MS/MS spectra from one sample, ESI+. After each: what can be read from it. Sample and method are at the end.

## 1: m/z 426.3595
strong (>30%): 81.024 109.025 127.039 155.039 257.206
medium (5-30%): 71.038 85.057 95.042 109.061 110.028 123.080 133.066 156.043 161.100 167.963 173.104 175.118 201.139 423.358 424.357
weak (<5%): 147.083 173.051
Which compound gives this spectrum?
Low-mass fragments fit 173.104 C6H13N4O2+, 127.039 C6H7O3+, 123.080 C8H11O+. Formula: undetermined. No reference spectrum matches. Elutes at 5.1 min.

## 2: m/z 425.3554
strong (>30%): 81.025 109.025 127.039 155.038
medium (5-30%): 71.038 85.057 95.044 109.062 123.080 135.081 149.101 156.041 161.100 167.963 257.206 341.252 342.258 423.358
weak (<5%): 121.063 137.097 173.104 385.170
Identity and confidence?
Low-mass fragments fit 127.039 C6H7O3+, 123.080 C8H11O+. Formula: undetermined. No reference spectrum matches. Elutes at 5.2 min.

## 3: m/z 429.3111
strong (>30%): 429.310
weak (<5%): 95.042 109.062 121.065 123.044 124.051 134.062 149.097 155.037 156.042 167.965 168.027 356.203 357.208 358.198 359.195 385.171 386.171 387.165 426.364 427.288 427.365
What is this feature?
Low-mass fragments fit 123.044 C7H7O2+, 121.065 C8H9O+. Formula: undetermined. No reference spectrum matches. Elutes at 5.3 min.

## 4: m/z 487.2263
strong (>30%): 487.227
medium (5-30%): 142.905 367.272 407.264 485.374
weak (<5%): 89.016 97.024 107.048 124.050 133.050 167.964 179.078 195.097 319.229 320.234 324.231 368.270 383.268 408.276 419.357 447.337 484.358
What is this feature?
Low-mass fragments fit 133.050 C6H5N4+, 124.050 C5H6N3O+. Formula: undetermined. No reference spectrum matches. Elutes at 5.3 min.

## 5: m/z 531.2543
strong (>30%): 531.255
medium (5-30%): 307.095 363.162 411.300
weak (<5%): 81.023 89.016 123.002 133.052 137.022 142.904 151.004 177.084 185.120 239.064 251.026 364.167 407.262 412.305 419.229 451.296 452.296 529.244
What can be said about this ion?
Neutral losses: SO3 to 451.296. Formula: undetermined. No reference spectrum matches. Elutes at 5.3 min.

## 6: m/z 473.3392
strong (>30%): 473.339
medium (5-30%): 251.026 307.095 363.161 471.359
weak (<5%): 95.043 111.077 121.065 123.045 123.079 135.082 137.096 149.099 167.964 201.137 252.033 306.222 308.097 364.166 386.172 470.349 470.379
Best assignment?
Low-mass fragments fit 137.096 C9H13O+, 121.065 C8H9O+. Formula: undetermined. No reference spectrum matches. Elutes at 5.4 min.

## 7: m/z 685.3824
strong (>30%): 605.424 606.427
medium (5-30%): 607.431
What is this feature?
Ion C30H62NaO13S+, likely [M+Na]+ of C30H62O13S; structure open. (p = 0.78). Elutes at 5.4 min.
Peaks:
- 605.424 C30H62NaO10+ (loss of SO3)
Candidates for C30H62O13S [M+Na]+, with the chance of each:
- CCCCCCCCCCCCOCCOCCOCCOCCOCCOCCOCCOCCOCCOS(=O)(=O)O, p=48%
- not listed, p=52%

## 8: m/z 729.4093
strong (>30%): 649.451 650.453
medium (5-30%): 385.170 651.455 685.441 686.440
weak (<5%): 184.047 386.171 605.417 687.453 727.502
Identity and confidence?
Ion formula probably C32H66NaO14S+. A better scan would help confirm this. (p = 0.64). Elutes at 5.4 min.
Peaks:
- 649.451 C32H66NaO11+ (loss of SO3)
- 385.170 C15H29O11+
Candidates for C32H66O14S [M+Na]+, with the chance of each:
- CCCCCCCCCCCCOCCOCCOCCOCCOCCOCCOCCOCCOCCOCCOS(=O)(=O)O, p=36%
- not listed, p=64%

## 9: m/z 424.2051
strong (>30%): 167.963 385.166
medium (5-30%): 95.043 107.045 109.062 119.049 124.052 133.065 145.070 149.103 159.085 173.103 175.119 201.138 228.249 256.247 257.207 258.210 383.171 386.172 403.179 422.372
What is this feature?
Low-mass fragments fit 173.103 C6H13N4O2+. Formula: undetermined. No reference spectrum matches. Elutes at 5.5 min.

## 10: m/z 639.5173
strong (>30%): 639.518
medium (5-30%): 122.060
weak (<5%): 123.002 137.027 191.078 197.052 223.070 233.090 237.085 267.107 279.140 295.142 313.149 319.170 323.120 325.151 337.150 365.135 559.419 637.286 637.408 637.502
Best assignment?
Low-mass fragments fit 122.060 C7H8NO+. Formula: undetermined. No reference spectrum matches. Elutes at 6.3 min.

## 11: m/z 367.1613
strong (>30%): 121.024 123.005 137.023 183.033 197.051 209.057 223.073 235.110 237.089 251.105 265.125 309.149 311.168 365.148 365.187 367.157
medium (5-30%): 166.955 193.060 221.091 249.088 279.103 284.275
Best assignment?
Low-mass fragments fit 137.023 C7H5O3+. Formula: undetermined. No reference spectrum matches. Elutes at 7.9 min.

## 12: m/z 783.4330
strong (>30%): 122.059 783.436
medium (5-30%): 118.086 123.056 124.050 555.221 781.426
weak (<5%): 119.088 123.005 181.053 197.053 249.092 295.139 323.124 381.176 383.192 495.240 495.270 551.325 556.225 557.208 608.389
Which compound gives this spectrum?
Low-mass fragments fit 124.050 C5H6N3O+, 118.086 C5H12NO2+. Formula: undetermined. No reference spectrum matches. Elutes at 8.6 min.

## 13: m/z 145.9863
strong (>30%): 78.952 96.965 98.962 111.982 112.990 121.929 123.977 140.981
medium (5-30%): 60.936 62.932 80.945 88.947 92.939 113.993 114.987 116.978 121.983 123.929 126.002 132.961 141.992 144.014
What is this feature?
Likely inorganic or metal-containing ion. (p = 0.80). Elutes at 9.2 min.

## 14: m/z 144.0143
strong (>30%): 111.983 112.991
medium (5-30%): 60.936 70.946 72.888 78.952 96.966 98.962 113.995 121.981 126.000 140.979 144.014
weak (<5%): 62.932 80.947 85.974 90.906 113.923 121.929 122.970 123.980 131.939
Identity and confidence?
Likely inorganic or metal-containing ion. (p = 0.80). Elutes at 9.4 min.

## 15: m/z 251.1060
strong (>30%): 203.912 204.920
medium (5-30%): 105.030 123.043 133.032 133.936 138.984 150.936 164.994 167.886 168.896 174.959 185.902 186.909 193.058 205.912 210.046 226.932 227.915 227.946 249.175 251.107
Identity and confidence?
Likely inorganic or metal-containing ion. (p = 0.80). Elutes at 9.7 min.

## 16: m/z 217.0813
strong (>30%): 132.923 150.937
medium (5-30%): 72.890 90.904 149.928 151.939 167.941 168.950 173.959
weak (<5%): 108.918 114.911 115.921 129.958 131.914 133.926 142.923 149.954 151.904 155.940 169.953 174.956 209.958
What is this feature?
Likely inorganic or metal-containing ion. (p = 0.80). Elutes at 9.8 min.

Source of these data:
Source: Pseudo-nitzschia multistriata
Acquired on: impact HD
Material: culture supernatant (exometabolome)
Extract: methanol; C18 solid phase extraction
Title: Pseudo-nitzschia multistriata
